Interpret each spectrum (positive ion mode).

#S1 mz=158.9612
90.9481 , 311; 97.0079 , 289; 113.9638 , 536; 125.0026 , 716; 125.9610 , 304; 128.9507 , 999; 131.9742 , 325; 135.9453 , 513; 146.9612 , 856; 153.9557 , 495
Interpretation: Likely inorganic or metal-containing ion. (p = 0.80). tR 41 s.

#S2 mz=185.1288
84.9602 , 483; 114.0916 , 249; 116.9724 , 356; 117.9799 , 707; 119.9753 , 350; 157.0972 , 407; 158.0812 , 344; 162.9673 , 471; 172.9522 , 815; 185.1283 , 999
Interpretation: Losses from the precursor: C2H4 to 157.0972. Tentative composition C9H17N2O2+. A better scan would help confirm this. Much of the strong signal is not assigned to this ion. tR 22 s.

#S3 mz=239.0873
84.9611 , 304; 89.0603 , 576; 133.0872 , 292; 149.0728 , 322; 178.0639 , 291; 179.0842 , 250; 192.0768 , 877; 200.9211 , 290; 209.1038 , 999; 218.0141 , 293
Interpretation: Tentative composition C10H16NaO5+. This ion alone may not settle the call. tR 28 s.

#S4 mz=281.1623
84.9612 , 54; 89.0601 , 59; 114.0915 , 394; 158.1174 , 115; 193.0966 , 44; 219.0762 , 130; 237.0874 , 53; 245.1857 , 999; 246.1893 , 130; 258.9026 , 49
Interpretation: Losses from the precursor: HCl to 245.1857. Low-mass fragments fit 89.0601 C4H9O2+. tR 22 s.

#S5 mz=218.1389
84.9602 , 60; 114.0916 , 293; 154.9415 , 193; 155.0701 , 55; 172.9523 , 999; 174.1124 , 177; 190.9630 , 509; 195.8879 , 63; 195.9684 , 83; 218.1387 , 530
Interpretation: Tentative composition C10H20NO4+. Much of the strong signal is not assigned to this ion. tR 21 s.

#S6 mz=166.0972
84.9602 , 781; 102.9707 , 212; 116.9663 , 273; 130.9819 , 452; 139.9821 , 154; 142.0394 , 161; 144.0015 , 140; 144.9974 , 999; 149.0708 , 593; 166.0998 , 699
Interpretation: Losses from the precursor: NH3 to 149.0708. C8H12N3O+; most likely C8H11N3O as [M+H]+. No structure assigned. Much of the strong signal is not assigned to this ion. tR 39 s.

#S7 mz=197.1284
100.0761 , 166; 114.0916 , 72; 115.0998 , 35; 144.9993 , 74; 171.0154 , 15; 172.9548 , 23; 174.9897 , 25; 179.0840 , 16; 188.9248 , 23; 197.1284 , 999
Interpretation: The ion is C10H17N2O2+. A better scan would help confirm this. (p = 0.96). tR 24 s.

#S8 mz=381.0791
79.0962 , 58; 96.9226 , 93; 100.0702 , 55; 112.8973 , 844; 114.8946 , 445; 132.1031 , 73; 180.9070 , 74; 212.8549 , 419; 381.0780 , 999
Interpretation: Likely inorganic or metal-containing ion. (p = 0.80). tR 20 s.

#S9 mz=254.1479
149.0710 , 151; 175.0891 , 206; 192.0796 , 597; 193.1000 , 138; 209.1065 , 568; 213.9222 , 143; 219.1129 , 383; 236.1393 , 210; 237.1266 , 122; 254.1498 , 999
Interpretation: Losses from the precursor: H2O to 236.1393, H2O + NH3 to 219.1129. Tentative formulas, best first: C12H20N3O3+ (81% of fragment height). The first would be C12H19N3O3 as [M+H]+. tR 28 s.

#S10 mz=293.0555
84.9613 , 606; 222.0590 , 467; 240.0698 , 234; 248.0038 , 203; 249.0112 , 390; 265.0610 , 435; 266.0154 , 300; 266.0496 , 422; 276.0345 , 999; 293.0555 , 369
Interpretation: Likely iron adduct ion: FeC10H18N2O3Na+. (p = 0.80). tR 36 s.

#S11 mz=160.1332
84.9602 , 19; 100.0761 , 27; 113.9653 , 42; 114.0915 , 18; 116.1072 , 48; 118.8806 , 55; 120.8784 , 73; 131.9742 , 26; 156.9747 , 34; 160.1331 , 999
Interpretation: Losses from the precursor: C2H6O to 114.0915. The ion is C8H18NO2+. tR 20 s.

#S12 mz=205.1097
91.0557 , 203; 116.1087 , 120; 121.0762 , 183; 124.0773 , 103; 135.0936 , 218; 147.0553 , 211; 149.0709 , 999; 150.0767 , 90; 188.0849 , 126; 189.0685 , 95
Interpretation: Losses from the precursor: NH3 to 188.0849. Tentative formulas, best first: C10H13N4O+ (59% of fragment height). tR 37 s.

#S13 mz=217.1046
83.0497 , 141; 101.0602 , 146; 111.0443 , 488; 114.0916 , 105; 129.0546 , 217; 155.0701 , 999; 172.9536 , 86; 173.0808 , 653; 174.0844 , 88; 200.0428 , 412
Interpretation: Tentative composition C10H17O5+. A better scan would help confirm this. (p = 0.87). tR 31 s.

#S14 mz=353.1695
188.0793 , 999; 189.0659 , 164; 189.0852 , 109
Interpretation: C16H22N6NaO2+; most likely C8H11N3O as [2M+Na]+. No structure assigned. This ion alone may not settle the call. (p = 0.84). tR 27 s.

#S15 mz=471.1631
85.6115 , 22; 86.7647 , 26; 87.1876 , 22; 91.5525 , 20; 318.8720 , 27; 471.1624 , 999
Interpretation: The ion is C20H32KO10+. This ion alone may not settle the call. tR 21 s.

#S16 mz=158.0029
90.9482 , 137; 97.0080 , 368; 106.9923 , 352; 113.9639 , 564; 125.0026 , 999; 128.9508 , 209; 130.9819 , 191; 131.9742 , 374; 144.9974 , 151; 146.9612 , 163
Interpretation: Likely inorganic or metal-containing ion. (p = 0.80). tR 25 s.

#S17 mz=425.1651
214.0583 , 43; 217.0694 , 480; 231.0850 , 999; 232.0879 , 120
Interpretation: Tentative formulas, best first: C22H25N4O3S+ (100% of fragment height). tR 36 s.

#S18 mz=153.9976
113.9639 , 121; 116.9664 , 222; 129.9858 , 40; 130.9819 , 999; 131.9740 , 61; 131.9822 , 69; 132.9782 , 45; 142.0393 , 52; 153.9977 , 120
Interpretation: Likely inorganic or metal-containing ion. (p = 0.80). tR 37 s.

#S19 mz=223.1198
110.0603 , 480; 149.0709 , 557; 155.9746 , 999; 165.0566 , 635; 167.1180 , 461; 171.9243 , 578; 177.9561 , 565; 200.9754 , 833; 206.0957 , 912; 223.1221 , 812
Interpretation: Losses from the precursor: NH3 to 206.0957. The ion is C10H15N4O2+. This ion alone may not settle the call. Much of the strong signal is not assigned to this ion. tR 27 s.

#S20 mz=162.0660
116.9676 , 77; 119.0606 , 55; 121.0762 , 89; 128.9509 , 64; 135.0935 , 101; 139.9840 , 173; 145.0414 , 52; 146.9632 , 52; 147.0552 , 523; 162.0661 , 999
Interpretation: Losses from the precursor: HNCO to 119.0606. The ion is C8H8N3O+. A better scan would help confirm this. tR 30 s.

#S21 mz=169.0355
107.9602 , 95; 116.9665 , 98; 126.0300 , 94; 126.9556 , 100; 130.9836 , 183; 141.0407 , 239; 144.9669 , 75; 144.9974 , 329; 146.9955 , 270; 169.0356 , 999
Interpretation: Losses from the precursor: CO to 141.0407, HNCO to 126.0300. The ion is C5H5N4O3+. tR 23 s.

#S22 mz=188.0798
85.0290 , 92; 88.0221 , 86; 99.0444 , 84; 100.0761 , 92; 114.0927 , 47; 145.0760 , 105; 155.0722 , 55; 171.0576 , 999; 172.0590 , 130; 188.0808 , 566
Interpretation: Tentative composition C8H11N3NaO+. This ion alone may not settle the call. Much of the strong signal is not assigned to this ion. tR 26 s.

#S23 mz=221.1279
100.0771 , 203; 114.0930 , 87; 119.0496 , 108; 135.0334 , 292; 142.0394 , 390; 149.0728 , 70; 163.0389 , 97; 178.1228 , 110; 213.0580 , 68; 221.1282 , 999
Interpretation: Losses from the precursor: HNCO to 178.1228. Tentative composition C12H17N2O2+. (p = 0.73). tR 37 s.

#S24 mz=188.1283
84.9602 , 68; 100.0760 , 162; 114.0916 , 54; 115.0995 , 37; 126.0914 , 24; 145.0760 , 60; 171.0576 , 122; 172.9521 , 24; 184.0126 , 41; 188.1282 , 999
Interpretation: Tentative composition C9H18NO3+. tR 20 s.

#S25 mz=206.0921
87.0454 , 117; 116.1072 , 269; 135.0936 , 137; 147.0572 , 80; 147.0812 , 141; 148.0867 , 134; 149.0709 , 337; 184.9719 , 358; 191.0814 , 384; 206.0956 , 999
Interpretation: C10H12N3O2+; most likely C10H11N3O2 as [M+H]+. No structure assigned. tR 27 s.

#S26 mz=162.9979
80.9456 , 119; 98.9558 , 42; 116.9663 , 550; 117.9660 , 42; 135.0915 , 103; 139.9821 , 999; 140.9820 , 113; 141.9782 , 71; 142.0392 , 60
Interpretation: Likely inorganic or metal-containing ion. (p = 0.80). tR 39 s.

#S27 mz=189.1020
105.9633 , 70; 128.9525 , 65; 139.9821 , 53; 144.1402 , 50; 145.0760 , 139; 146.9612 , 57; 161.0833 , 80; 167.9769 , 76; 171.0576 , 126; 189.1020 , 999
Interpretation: C11H13N2O+; most likely C11H12N2O as [M+H]+. No structure assigned. tR 33 s.

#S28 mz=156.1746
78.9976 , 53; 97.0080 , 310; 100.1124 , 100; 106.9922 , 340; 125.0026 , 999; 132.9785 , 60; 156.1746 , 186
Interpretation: Losses from the precursor: C4H8 to 100.1124. The ion is C10H22N+. Much of the strong signal is not assigned to this ion. tR 39 s.

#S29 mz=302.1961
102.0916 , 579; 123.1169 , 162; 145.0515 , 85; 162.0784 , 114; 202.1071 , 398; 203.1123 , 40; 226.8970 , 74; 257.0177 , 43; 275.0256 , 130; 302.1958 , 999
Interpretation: Tentatively CC1(C)CC(O)CC(C)(C)N1CCOC(=O)CCC(=O)O (C15H27NO5, [M+H]+). (p = 0.52). tR 39 s.
Structure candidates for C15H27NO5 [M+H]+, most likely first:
  CC1(C)CC(O)CC(C)(C)N1CCOC(=O)CCC(=O)O: 0.52
  something else: 0.48

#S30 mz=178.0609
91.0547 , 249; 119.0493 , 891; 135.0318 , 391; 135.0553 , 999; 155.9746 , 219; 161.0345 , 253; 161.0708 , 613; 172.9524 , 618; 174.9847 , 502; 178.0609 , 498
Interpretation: Losses from the precursor: NH3 to 161.0345, HNCO to 135.0553. The ion is C8H8N3O2+. tR 40 s.

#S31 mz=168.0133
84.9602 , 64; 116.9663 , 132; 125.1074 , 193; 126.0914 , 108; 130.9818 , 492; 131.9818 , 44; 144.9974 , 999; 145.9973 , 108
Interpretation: Likely inorganic or metal-containing ion. A better scan would help confirm this. (p = 0.78). tR 32 s.

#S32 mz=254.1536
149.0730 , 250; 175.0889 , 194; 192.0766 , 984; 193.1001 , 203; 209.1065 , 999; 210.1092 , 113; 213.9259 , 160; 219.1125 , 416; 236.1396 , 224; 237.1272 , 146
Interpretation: Losses from the precursor: NH3 to 237.1272. tR 29 s.

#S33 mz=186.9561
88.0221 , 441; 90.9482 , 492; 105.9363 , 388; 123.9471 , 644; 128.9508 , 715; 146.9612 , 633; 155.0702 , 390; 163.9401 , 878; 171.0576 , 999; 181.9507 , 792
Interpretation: Likely inorganic or metal-containing ion. (p = 0.80). tR 30 s.

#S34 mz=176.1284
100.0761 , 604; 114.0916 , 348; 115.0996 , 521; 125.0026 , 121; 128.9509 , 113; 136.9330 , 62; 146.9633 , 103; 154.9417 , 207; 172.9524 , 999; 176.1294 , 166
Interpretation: C8H18NO3+; most likely C8H17NO3 as [M+H]+. No structure assigned. tR 25 s.

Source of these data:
Organism: Homo sapiens
MS platform: Q Exactive
Preparation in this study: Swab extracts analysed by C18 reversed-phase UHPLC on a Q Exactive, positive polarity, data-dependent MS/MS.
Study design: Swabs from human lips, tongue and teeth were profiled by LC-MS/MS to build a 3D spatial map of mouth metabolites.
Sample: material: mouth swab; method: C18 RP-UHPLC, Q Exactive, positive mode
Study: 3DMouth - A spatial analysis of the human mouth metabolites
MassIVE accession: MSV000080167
